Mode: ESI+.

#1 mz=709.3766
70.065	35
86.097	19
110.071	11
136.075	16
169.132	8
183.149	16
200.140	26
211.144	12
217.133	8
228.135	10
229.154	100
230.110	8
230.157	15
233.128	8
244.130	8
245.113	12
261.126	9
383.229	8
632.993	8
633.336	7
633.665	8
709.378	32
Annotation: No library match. Formula: undetermined. Small ions: 110.071 C5H8N3+, 86.097 C5H12N+, 70.065 C4H8N+. Possible markers: 86.097 (leucine or isoleucine immonium), 70.065 (proline immonium). Observed at 7.7 min.

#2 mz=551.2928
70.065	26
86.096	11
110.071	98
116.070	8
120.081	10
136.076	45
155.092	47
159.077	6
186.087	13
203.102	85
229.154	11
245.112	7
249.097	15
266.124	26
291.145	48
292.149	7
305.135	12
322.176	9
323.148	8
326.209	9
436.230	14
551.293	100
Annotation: Ion C24H39N8O7+, likely [M+H]+ of C24H38N8O7; structure open. Likely class: Polypeptides. A better scan would help confirm this. Observed at 1.1 min.
Candidates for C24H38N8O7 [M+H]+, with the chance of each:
  CC(C)CC(NC(=O)CNC(=O)C(CCC(N)=O)NC(=O)C(N)Cc1cnc[nH]1)C(=O)N1CCCC1C(=O)O (in silico), p=0.06
  CCC(C)C(NC(=O)CNC(=O)C(CCC(N)=O)NC(=O)C(N)Cc1cnc[nH]1)C(=O)N1CCCC1C(=O)O (in silico), p=0.06
  none of these, p=0.88
Peaks:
  551.293 = C24H39N8O7+ (precursor)
  326.209 = C17H24N7+
  323.148 = C17H23O6+
  291.145 = C14H19N4O3+
  266.124 = C11H16N5O3+
  245.112 = C10H17N2O5+
  203.102 = C8H15N2O4+
  186.087 = C7H12N3O3+
  159.077 = C6H11N2O3+
  155.092 = C6H11N4O+
  136.076 = C8H10NO+
  116.070 = C5H10NO2+
  110.071 = C5H8N3+
  86.096 = C5H12N+
  70.065 = C4H8N+

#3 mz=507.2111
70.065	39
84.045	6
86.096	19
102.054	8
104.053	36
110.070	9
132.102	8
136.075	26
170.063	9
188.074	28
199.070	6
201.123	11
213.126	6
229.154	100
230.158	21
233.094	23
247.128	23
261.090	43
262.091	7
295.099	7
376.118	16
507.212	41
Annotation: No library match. Formula: undetermined. Small ions: 132.102 C6H14NO2+, 110.070 C5H8N3+, 102.054 C4H8NO2+, 86.096 C5H12N+, 70.065 C4H8N+. Possible markers: 86.096 (leucine or isoleucine immonium), 70.065 (proline immonium). Observed at 3.3 min.

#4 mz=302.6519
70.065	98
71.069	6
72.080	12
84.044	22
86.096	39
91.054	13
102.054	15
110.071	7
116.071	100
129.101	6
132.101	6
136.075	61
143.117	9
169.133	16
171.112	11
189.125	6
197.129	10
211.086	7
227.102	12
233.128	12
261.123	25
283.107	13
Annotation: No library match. Formula: undetermined. Small ions: 102.054 C4H8NO2+, 91.054 C7H7+, 86.096 C5H12N+, 84.044 C4H6NO+, 72.080 C4H10N+, 70.065 C4H8N+. Possible markers: 86.096 (leucine or isoleucine immonium), 84.044 (glutamate or glutamine fragment), 70.065 (proline immonium). Observed at 3.9 min.

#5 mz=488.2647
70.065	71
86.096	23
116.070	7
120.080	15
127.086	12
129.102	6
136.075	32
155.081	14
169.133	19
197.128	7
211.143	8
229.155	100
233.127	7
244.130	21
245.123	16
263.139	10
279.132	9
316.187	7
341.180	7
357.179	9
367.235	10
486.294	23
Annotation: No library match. Formula: undetermined. Small ions: 169.133 C9H17N2O+, 155.081 C7H11N2O2+, 136.075 C8H10NO+, 129.102 C6H13N2O+, 127.086 C6H11N2O+, 116.070 C5H10NO2+, 86.096 C5H12N+, 70.065 C4H8N+. Possible markers: 136.075 (tyrosine immonium), 86.096 (leucine or isoleucine immonium), 70.065 (proline immonium). Observed at 3.3 min.

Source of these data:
Acquired on: impact
Sample: run type: medium control; time: 48 h; extract: solid-phase extraction; medium: LB
Title: Burkholderia trimethoprim LB
